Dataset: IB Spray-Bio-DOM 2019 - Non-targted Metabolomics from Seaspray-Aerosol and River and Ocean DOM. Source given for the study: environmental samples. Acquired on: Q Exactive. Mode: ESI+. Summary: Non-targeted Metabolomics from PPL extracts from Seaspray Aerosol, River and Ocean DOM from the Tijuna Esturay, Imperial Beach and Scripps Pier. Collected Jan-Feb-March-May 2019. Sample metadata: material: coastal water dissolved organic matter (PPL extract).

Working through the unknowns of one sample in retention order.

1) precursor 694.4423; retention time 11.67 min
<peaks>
m/z=81.070 | y=6 | assignment=C6H9+
m/z=85.101 | y=15 | assignment=C6H13+
m/z=87.044 | y=10 | assignment=C4H7O2+
m/z=89.060 | y=100 | assignment=C4H9O2+
m/z=93.070 | y=5 | assignment=C7H9+
m/z=95.086 | y=8 | assignment=C7H11+
m/z=97.065 | y=4
m/z=99.081 | y=3
m/z=99.117 | y=3
m/z=105.070 | y=4
m/z=107.086 | y=5 | assignment=C8H11+
m/z=109.102 | y=6 | assignment=C8H13+
m/z=117.091 | y=5 | assignment=C6H13O2+
m/z=119.086 | y=5 | assignment=C9H11+
m/z=121.101 | y=5 | assignment=C9H13+
m/z=123.117 | y=3
m/z=131.071 | y=3
m/z=133.086 | y=62
m/z=135.117 | y=4 | assignment=C10H15+
m/z=145.102 | y=4 | assignment=C11H13+
m/z=147.117 | y=4 | assignment=C11H15+
m/z=159.117 | y=4 | assignment=C12H15+
m/z=177.113 | y=18 | assignment=C8H17O4+
m/z=183.211 | y=5 | assignment=C13H27+
m/z=221.138 | y=5 | assignment=C10H21O5+
m/z=415.254 | y=17 | assignment=C18H39O10+
m/z=597.458 | y=17 | assignment=C31H65O10+ (H3NO3S lost)
m/z=614.486 | y=16
</peaks>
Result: Ion C31H68NO13S+, likely [M+NH4]+ of C31H64O13S; structure open.
Structure candidates for C31H64O13S [M+NH4]+, most likely first: CCCCCCCCCCCCCOCCOCCOCCOCCOCCOCCOCCOCCOCCOS(=O)(=O)O, p=35%; something else, p=65%

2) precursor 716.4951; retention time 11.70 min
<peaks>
m/z=75.044 | y=17 | assignment=C3H7O2+
m/z=81.070 | y=30 | assignment=C6H9+
m/z=95.086 | y=36 | assignment=C7H11+
m/z=97.065 | y=23 | assignment=C6H9O+
m/z=101.060 | y=20 | assignment=C5H9O2+
m/z=107.086 | y=46 | assignment=C8H11+
m/z=109.101 | y=29 | assignment=C8H13+
m/z=117.091 | y=24 | assignment=C6H13O2+
m/z=119.086 | y=18 | assignment=C9H11+
m/z=121.101 | y=27 | assignment=C9H13+
m/z=123.081 | y=21 | assignment=C8H11O+
m/z=125.060 | y=49 | assignment=C7H9O2+
m/z=125.096 | y=85 | assignment=C8H13O+
m/z=133.102 | y=18
m/z=137.097 | y=18 | assignment=C9H13O+
m/z=139.112 | y=19 | assignment=C9H15O+
m/z=149.096 | y=31 | assignment=C10H13O+
m/z=161.096 | y=22 | assignment=C11H13O+
m/z=167.107 | y=41 | assignment=C10H15O2+
m/z=189.128 | y=19 | assignment=C13H17O+
m/z=261.186 | y=19 | assignment=C17H25O2+
m/z=279.197 | y=51 | assignment=C17H27O3+
m/z=319.227 | y=27 | assignment=C20H31O3+
m/z=421.297 | y=22 | assignment=C25H41O5+
m/z=443.317 | y=20
m/z=461.327 | y=100
m/z=619.437 | y=27
m/z=631.421 | y=37 | assignment=C37H59O8+ (CH11NO3 lost)
</peaks>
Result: The ion is C38H70NO11+.

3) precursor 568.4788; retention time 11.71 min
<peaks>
m/z=76.040 | y=23
m/z=81.070 | y=22 | assignment=C6H9+
m/z=83.086 | y=18 | assignment=C6H11+
m/z=85.101 | y=100 | assignment=C6H13+
m/z=89.060 | y=24
m/z=93.070 | y=13 | assignment=C7H9+
m/z=95.086 | y=28 | assignment=C7H11+
m/z=97.101 | y=15 | assignment=C7H13+
m/z=99.117 | y=12 | assignment=C7H15+
m/z=101.096 | y=12 | assignment=C6H13O+
m/z=103.075 | y=11 | assignment=C5H11O2+
m/z=105.070 | y=10 | assignment=C8H9+
m/z=107.086 | y=16 | assignment=C8H11+
m/z=109.101 | y=21 | assignment=C8H13+
m/z=115.075 | y=9 | assignment=C6H11O2+
m/z=117.091 | y=48 | assignment=C6H13O2+
m/z=121.101 | y=20 | assignment=C9H13+
m/z=123.117 | y=14 | assignment=C9H15+
m/z=133.086 | y=15
m/z=133.101 | y=14
m/z=135.117 | y=13 | assignment=C10H15+
m/z=141.164 | y=19 | assignment=C10H21+
m/z=147.117 | y=11 | assignment=C11H15+
m/z=159.117 | y=10 | assignment=C12H15+
m/z=173.133 | y=9 | assignment=C13H17+
m/z=199.206 | y=10 | assignment=C13H27O+
m/z=257.248 | y=9 | assignment=C16H33O2+
m/z=312.254 | y=10 | assignment=C18H34NO3+
</peaks>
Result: The ion is C30H66NO8+. This scan alone may not settle the call.

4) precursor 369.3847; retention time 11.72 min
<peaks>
m/z=81.070 | y=5 | assignment=C6H9+
m/z=83.086 | y=2
m/z=86.097 | y=2
m/z=93.070 | y=2
m/z=95.086 | y=7 | assignment=C7H11+
m/z=97.101 | y=2
m/z=107.086 | y=2
m/z=109.101 | y=5 | assignment=C8H13+
m/z=121.101 | y=2
m/z=123.117 | y=3
m/z=133.101 | y=2
m/z=135.117 | y=4
m/z=147.117 | y=5 | assignment=C11H15+
m/z=149.133 | y=2
m/z=161.133 | y=5 | assignment=C12H17+
m/z=324.327 | y=100 | assignment=C21H42NO+ (C2H7N lost)
m/z=369.384 | y=56 | assignment=C23H49N2O+ (precursor)
</peaks>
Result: Likely Stearamidopropyl dimethylamine, CCCCCCCCCCCCCCCCCC(=O)NCCCN(C)C or a close isomer (C23H48N2O, [M+H]+). Likely class: Fatty Acyls.
Structure candidates for C23H48N2O [M+H]+, most likely first: Stearamidopropyl dimethylamine, CCCCCCCCCCCCCCCCCC(=O)NCCCN(C)C, p=73%; N-[3-(dimethylamino)propyl]-16-methylheptadecanamide, CC(C)CCCCCCCCCCCCCCC(=O)NCCCN(C)C, p=3%; something else, p=24%

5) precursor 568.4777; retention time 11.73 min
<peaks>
m/z=76.040 | y=34
m/z=81.070 | y=47 | assignment=C6H9+
m/z=83.086 | y=30 | assignment=C6H11+
m/z=85.101 | y=100 | assignment=C6H13+
m/z=89.060 | y=35
m/z=93.070 | y=26 | assignment=C7H9+
m/z=95.086 | y=57 | assignment=C7H11+
m/z=97.101 | y=27 | assignment=C7H13+
m/z=99.117 | y=16 | assignment=C7H15+
m/z=105.070 | y=20 | assignment=C8H9+
m/z=107.086 | y=34 | assignment=C8H11+
m/z=109.101 | y=36 | assignment=C8H13+
m/z=111.117 | y=19 | assignment=C8H15+
m/z=117.091 | y=49 | assignment=C6H13O2+
m/z=119.086 | y=27 | assignment=C9H11+
m/z=121.101 | y=30 | assignment=C9H13+
m/z=123.117 | y=21 | assignment=C9H15+
m/z=133.086 | y=20
m/z=133.101 | y=20
m/z=135.117 | y=27 | assignment=C10H15+
m/z=141.164 | y=21 | assignment=C10H21+
m/z=145.102 | y=21 | assignment=C11H13+
m/z=147.117 | y=25 | assignment=C11H15+
m/z=149.133 | y=20 | assignment=C11H17+
m/z=161.132 | y=20 | assignment=C12H17+
m/z=173.132 | y=18 | assignment=C13H17+
m/z=312.253 | y=17
m/z=326.269 | y=16
</peaks>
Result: Ion formula probably C30H66NO8+. This scan alone may not settle the call.

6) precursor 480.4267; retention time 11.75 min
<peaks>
m/z=81.070 | y=16 | assignment=C6H9+
m/z=83.086 | y=15 | assignment=C6H11+
m/z=85.101 | y=100 | assignment=C6H13+
m/z=87.081 | y=27 | assignment=C5H11O+
m/z=89.060 | y=51
m/z=93.070 | y=9 | assignment=C7H9+
m/z=95.086 | y=24 | assignment=C7H11+
m/z=97.101 | y=26 | assignment=C7H13+
m/z=99.117 | y=12 | assignment=C7H15+
m/z=103.076 | y=48 | assignment=C5H11O2+
m/z=105.070 | y=8 | assignment=C8H9+
m/z=107.086 | y=10 | assignment=C8H11+
m/z=109.101 | y=23 | assignment=C8H13+
m/z=111.117 | y=16 | assignment=C8H15+
m/z=117.091 | y=24 | assignment=C6H13O2+
m/z=119.086 | y=8 | assignment=C9H11+
m/z=121.102 | y=9 | assignment=C9H13+
m/z=123.117 | y=10 | assignment=C9H15+
m/z=133.086 | y=35
m/z=133.102 | y=9
m/z=135.117 | y=12 | assignment=C10H15+
m/z=137.133 | y=9 | assignment=C10H17+
m/z=169.195 | y=8 | assignment=C12H25+
m/z=213.221 | y=9 | assignment=C14H29O+
m/z=239.149 | y=11 | assignment=C10H23O6+
m/z=271.264 | y=48
m/z=329.307 | y=14
m/z=463.402 | y=17 | assignment=C26H55O6+ (NH3 lost)
</peaks>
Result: Ion C26H58NO6+, likely [M+NH4]+ of C26H54O6; structure open. Likely class: Organooxygen compounds.
Structure candidates for C26H54O6 [M+NH4]+, most likely first: CCCCCCCCCCCCOCCOCC(C)OCC(C)OCC(C)OCC(C)O (in silico), p=10%; something else, p=90%

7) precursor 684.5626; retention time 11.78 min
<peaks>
m/z=81.070 | y=3
m/z=83.086 | y=4
m/z=85.065 | y=3
m/z=89.060 | y=15
m/z=91.075 | y=8 | assignment=C4H11O2+
m/z=95.085 | y=4 | assignment=C7H11+
m/z=97.101 | y=5 | assignment=C7H13+
m/z=101.096 | y=6 | assignment=C6H13O+
m/z=103.075 | y=6 | assignment=C5H11O2+
m/z=107.086 | y=3
m/z=109.101 | y=9 | assignment=C8H13+
m/z=113.133 | y=7 | assignment=C8H17+
m/z=114.091 | y=5
m/z=117.091 | y=14 | assignment=C6H13O2+
m/z=127.112 | y=4 | assignment=C8H15O+
m/z=129.128 | y=3
m/z=131.071 | y=13 | assignment=C6H11O3+
m/z=143.107 | y=15 | assignment=C8H15O2+
m/z=145.122 | y=100 | assignment=C8H17O2+
m/z=163.133 | y=26 | assignment=C8H19O3+
m/z=217.180 | y=22 | assignment=C12H25O3+
m/z=229.217 | y=3
m/z=235.191 | y=12 | assignment=C12H27O4+
m/z=289.238 | y=12 | assignment=C16H33O4+
m/z=307.249 | y=9 | assignment=C16H35O5+
m/z=361.296 | y=4 | assignment=C20H41O5+
m/z=379.304 | y=3
m/z=447.351 | y=3
</peaks>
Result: Ion formula probably C36H78NO10+.
Structure candidates for C36H74O10 [M+NH4]+, most likely first: OCCCCOCCCCOCCCCOCCCCOCCCCOCCCCOCCCCOCCCCOCCCCO, p=22%; something else, p=78%

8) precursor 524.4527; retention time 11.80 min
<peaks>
m/z=81.070 | y=46 | assignment=C6H9+
m/z=83.086 | y=19 | assignment=C6H11+
m/z=85.101 | y=94 | assignment=C6H13+
m/z=87.081 | y=22 | assignment=C5H11O+
m/z=89.060 | y=100
m/z=93.070 | y=28 | assignment=C7H9+
m/z=95.086 | y=43 | assignment=C7H11+
m/z=97.101 | y=20 | assignment=C7H13+
m/z=99.080 | y=17 | assignment=C6H11O+
m/z=105.070 | y=19 | assignment=C8H9+
m/z=107.086 | y=29 | assignment=C8H11+
m/z=109.101 | y=46 | assignment=C8H13+
m/z=111.117 | y=20 | assignment=C8H15+
m/z=117.091 | y=30 | assignment=C6H13O2+
m/z=119.086 | y=18 | assignment=C9H11+
m/z=121.101 | y=23 | assignment=C9H13+
m/z=123.117 | y=22 | assignment=C9H15+
m/z=129.128 | y=61 | assignment=C8H17O+
m/z=133.086 | y=53
m/z=133.102 | y=21
m/z=135.117 | y=31 | assignment=C10H15+
m/z=141.164 | y=16 | assignment=C10H21+
m/z=145.102 | y=20 | assignment=C11H13+
m/z=145.122 | y=34 | assignment=C8H17O2+
m/z=147.117 | y=24 | assignment=C11H15+
m/z=159.117 | y=20 | assignment=C12H15+
m/z=201.185 | y=16 | assignment=C12H25O2+
m/z=283.177 | y=35
</peaks>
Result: Ion formula probably C28H62NO7+.
Structure candidates for C28H58O7 [M+NH4]+, most likely first: CCCCCCCCCCCCCCCCOCCOCCOCCOCCOCCOCCO, p=32%; something else, p=68%

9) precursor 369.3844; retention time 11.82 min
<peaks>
m/z=83.086 | y=2
m/z=86.097 | y=2
m/z=95.086 | y=6 | assignment=C7H11+
m/z=97.101 | y=2
m/z=109.101 | y=5 | assignment=C8H13+
m/z=123.117 | y=2
m/z=135.117 | y=2
m/z=324.327 | y=100 | assignment=C21H42NO+ (C2H7N lost)
m/z=369.384 | y=60 | assignment=C23H49N2O+ (precursor)
</peaks>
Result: Likely Stearamidopropyl dimethylamine, CCCCCCCCCCCCCCCCCC(=O)NCCCN(C)C or a close isomer (C23H48N2O, [M+H]+). Likely class: Fatty Acyls.
Structure candidates for C23H48N2O [M+H]+, most likely first: Stearamidopropyl dimethylamine, CCCCCCCCCCCCCCCCCC(=O)NCCCN(C)C, p=80%; something else, p=20%

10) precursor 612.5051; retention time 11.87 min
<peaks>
m/z=81.070 | y=13 | assignment=C6H9+
m/z=83.086 | y=9 | assignment=C6H11+
m/z=85.101 | y=19 | assignment=C6H13+
m/z=87.044 | y=6 | assignment=C4H7O2+
m/z=89.060 | y=100
m/z=93.070 | y=12 | assignment=C7H9+
m/z=95.086 | y=17 | assignment=C7H11+
m/z=97.065 | y=6 | assignment=C6H9O+
m/z=97.101 | y=16 | assignment=C7H13+
m/z=107.086 | y=12 | assignment=C8H11+
m/z=109.102 | y=12 | assignment=C8H13+
m/z=111.117 | y=9 | assignment=C8H15+
m/z=117.091 | y=13 | assignment=C6H13O2+
m/z=119.086 | y=8 | assignment=C9H11+
m/z=121.101 | y=9 | assignment=C9H13+
m/z=123.117 | y=11 | assignment=C9H15+
m/z=125.096 | y=8 | assignment=C8H13O+
m/z=133.086 | y=55
m/z=133.102 | y=8
m/z=135.117 | y=9 | assignment=C10H15+
m/z=137.132 | y=6 | assignment=C10H17+
m/z=145.101 | y=6 | assignment=C11H13+
m/z=147.117 | y=7 | assignment=C11H15+
m/z=177.113 | y=20
m/z=255.232 | y=9 | assignment=C16H31O2+
m/z=283.263 | y=14 | assignment=C18H35O2+
m/z=284.266 | y=6
m/z=595.480 | y=8 | assignment=C32H67O9+ (NH3 lost)
</peaks>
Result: Tentatively CCCCCCCCCCCCCCCCOCCOCCOCCOCCOCCOCCOCCOCCO or a related isomer (C32H66O9, [M+NH4]+).
Structure candidates for C32H66O9 [M+NH4]+, most likely first: CCCCCCCCCCCCCCCCOCCOCCOCCOCCOCCOCCOCCOCCO, p=16%; something else, p=84%

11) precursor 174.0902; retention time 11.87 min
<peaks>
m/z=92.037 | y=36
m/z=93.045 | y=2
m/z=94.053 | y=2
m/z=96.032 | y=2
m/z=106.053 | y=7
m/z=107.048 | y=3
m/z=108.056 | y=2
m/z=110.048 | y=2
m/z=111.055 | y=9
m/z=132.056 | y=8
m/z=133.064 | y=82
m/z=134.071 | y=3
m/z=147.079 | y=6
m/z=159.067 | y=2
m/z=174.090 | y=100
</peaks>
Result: Small ions: 132.056 C7H6N3+. No formula scored well. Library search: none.

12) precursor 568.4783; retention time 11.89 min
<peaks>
m/z=81.070 | y=18 | assignment=C6H9+
m/z=83.086 | y=13 | assignment=C6H11+
m/z=85.101 | y=24 | assignment=C6H13+
m/z=89.060 | y=100
m/z=90.055 | y=20
m/z=93.070 | y=13 | assignment=C7H9+
m/z=95.086 | y=17 | assignment=C7H11+
m/z=97.101 | y=18 | assignment=C7H13+
m/z=105.070 | y=7 | assignment=C8H9+
m/z=107.086 | y=13 | assignment=C8H11+
m/z=109.101 | y=19 | assignment=C8H13+
m/z=111.117 | y=12 | assignment=C8H15+
m/z=117.091 | y=14 | assignment=C6H13O2+
m/z=119.086 | y=7 | assignment=C9H11+
m/z=121.101 | y=15 | assignment=C9H13+
m/z=123.081 | y=8 | assignment=C8H11O+
m/z=123.117 | y=13 | assignment=C9H15+
m/z=133.086 | y=51
m/z=133.102 | y=11
m/z=135.117 | y=11 | assignment=C10H15+
m/z=147.117 | y=7 | assignment=C11H15+
m/z=149.096 | y=7 | assignment=C10H13O+
m/z=149.133 | y=9 | assignment=C11H17+
m/z=177.112 | y=15
m/z=282.280 | y=7 | assignment=C18H36NO+
m/z=326.269 | y=8
m/z=327.203 | y=9 | assignment=C14H31O8+
m/z=551.450 | y=8
</peaks>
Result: Ion C30H66NO8+, likely [M+NH4]+ of C30H62O8; structure open.
Structure candidates for C30H62O8 [M+NH4]+, most likely first: CCCCCCCCCCCCCCCCOCCOCCOCCOCCOCCOCCOCCO, p=27%; something else, p=73%

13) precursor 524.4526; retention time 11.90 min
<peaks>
m/z=81.070 | y=12 | assignment=C6H9+
m/z=83.086 | y=10 | assignment=C6H11+
m/z=85.101 | y=22 | assignment=C6H13+
m/z=87.044 | y=5 | assignment=C4H7O2+
m/z=89.060 | y=100
m/z=93.070 | y=5 | assignment=C7H9+
m/z=95.086 | y=15 | assignment=C7H11+
m/z=97.101 | y=11 | assignment=C7H13+
m/z=107.086 | y=6 | assignment=C8H11+
m/z=109.101 | y=13 | assignment=C8H13+
m/z=111.117 | y=7 | assignment=C8H15+
m/z=114.962 | y=6
m/z=119.086 | y=5 | assignment=C9H11+
m/z=121.102 | y=6 | assignment=C9H13+
m/z=123.117 | y=7 | assignment=C9H15+
m/z=130.939 | y=7
m/z=133.086 | y=46
m/z=133.102 | y=6
m/z=135.117 | y=7 | assignment=C10H15+
m/z=159.117 | y=5 | assignment=C12H15+
m/z=161.133 | y=6 | assignment=C12H17+
m/z=175.149 | y=5 | assignment=C13H19+
m/z=177.112 | y=16
m/z=208.889 | y=16
m/z=226.900 | y=10
m/z=242.878 | y=12
m/z=283.176 | y=11 | assignment=C12H27O7+
m/z=507.428 | y=14 | assignment=C28H59O7+ (NH3 lost)
</peaks>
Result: Tentatively CCCCCCCCCCCCCCCCOCCOCCOCCOCCOCCOCCO or a related isomer (C28H58O7, [M+NH4]+).
Structure candidates for C28H58O7 [M+NH4]+, most likely first: CCCCCCCCCCCCCCCCOCCOCCOCCOCCOCCOCCO, p=20%; something else, p=80%

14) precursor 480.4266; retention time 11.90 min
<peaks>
m/z=81.070 | y=5 | assignment=C6H9+
m/z=83.086 | y=6 | assignment=C6H11+
m/z=85.101 | y=20 | assignment=C6H13+
m/z=87.044 | y=2
m/z=89.060 | y=100
m/z=93.070 | y=2
m/z=95.086 | y=7 | assignment=C7H11+
m/z=97.101 | y=7 | assignment=C7H13+
m/z=107.070 | y=3
m/z=107.086 | y=3
m/z=109.101 | y=4
m/z=111.117 | y=5 | assignment=C8H15+
m/z=117.091 | y=3
m/z=121.101 | y=4
m/z=123.117 | y=3
m/z=133.086 | y=56
m/z=135.117 | y=3
m/z=149.132 | y=3
m/z=151.097 | y=5 | assignment=C6H15O4+
m/z=161.133 | y=2
m/z=177.113 | y=10
m/z=195.123 | y=4
m/z=239.149 | y=21 | assignment=C10H23O6+
m/z=313.311 | y=2
m/z=463.399 | y=22 | assignment=C26H55O6+ (NH3 lost)
</peaks>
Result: Tentatively 2-[2-[2-[2-(2-hexadecoxyethoxy)ethoxy]ethoxy]ethoxy]ethanol, CCCCCCCCCCCCCCCCOCCOCCOCCOCCOCCO or a related isomer (C26H54O6, [M+NH4]+). Likely class: Organooxygen compounds.
Structure candidates for C26H54O6 [M+NH4]+, most likely first: 2-[2-[2-[2-(2-hexadecoxyethoxy)ethoxy]ethoxy]ethoxy]ethanol, CCCCCCCCCCCCCCCCOCCOCCOCCOCCOCCO, p=67%; something else, p=33%

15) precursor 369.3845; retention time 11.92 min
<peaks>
m/z=86.097 | y=2
m/z=95.086 | y=4
m/z=109.101 | y=2
m/z=324.327 | y=100 | assignment=C21H42NO+ (C2H7N lost)
m/z=369.384 | y=55 | assignment=C23H49N2O+ (precursor)
</peaks>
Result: Likely Stearamidopropyl dimethylamine, CCCCCCCCCCCCCCCCCC(=O)NCCCN(C)C or a close isomer (C23H48N2O, [M+H]+). Likely class: Fatty Acyls.
Structure candidates for C23H48N2O [M+H]+, most likely first: Stearamidopropyl dimethylamine, CCCCCCCCCCCCCCCCCC(=O)NCCCN(C)C, p=81%; something else, p=19%

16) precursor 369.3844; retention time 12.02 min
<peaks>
m/z=86.097 | y=2
m/z=95.086 | y=3
m/z=109.101 | y=2
m/z=324.327 | y=100 | assignment=C21H42NO+ (C2H7N lost)
m/z=369.384 | y=59 | assignment=C23H49N2O+ (precursor)
</peaks>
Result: Likely Stearamidopropyl dimethylamine, CCCCCCCCCCCCCCCCCC(=O)NCCCN(C)C or a close isomer (C23H48N2O, [M+H]+). Likely class: Fatty Acyls.
Structure candidates for C23H48N2O [M+H]+, most likely first: Stearamidopropyl dimethylamine, CCCCCCCCCCCCCCCCCC(=O)NCCCN(C)C, p=81%; something else, p=19%

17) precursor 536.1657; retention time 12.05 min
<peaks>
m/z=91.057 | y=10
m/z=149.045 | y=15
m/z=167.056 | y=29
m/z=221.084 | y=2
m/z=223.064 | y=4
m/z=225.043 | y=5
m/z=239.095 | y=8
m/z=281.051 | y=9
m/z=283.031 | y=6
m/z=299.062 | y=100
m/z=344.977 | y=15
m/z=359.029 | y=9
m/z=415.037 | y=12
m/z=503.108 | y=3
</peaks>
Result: Reads as siloxane background ion.

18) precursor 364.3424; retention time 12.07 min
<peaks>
m/z=85.101 | y=14 | assignment=C6H13+
m/z=89.060 | y=95
m/z=98.984 | y=9
m/z=107.070 | y=9 | assignment=C4H11O3+
m/z=109.102 | y=2
m/z=117.055 | y=3
m/z=133.086 | y=15
m/z=151.097 | y=100 | assignment=C6H15O4+
</peaks>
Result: Tentatively 2-[2-(2-tetradecoxyethoxy)ethoxy]ethanol, CCCCCCCCCCCCCCOCCOCCOCCO or a related isomer (C20H42O4, [M+NH4]+). Likely class: Organooxygen compounds.
Structure candidates for C20H42O4 [M+NH4]+, most likely first: 2-[2-(2-tetradecoxyethoxy)ethoxy]ethanol, CCCCCCCCCCCCCCOCCOCCOCCO, p=35%; something else, p=65%

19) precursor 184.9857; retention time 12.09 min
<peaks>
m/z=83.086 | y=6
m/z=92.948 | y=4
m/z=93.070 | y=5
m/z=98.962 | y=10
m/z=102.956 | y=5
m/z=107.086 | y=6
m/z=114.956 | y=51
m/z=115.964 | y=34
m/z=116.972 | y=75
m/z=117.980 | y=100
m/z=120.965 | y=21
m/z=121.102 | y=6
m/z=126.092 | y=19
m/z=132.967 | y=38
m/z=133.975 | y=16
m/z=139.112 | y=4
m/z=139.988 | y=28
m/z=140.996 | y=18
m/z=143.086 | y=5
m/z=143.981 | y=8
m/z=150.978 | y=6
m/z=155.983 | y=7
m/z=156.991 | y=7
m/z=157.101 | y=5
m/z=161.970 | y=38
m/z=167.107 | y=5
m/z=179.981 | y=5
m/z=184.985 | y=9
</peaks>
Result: Reads as inorganic or metal-containing ion.
